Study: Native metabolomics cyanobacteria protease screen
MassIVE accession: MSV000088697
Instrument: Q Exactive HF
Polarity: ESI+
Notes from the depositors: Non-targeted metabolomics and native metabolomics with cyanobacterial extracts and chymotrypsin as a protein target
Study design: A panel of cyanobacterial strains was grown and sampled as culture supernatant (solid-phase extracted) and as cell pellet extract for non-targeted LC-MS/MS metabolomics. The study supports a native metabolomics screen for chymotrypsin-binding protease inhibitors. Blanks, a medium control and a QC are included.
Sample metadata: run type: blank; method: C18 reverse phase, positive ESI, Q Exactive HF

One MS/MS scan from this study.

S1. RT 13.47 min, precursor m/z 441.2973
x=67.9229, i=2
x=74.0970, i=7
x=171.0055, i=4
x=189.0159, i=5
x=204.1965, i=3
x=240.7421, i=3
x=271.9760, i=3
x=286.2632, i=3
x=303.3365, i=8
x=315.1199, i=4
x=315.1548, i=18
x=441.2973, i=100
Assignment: Tentative composition C26H42NaO4+.
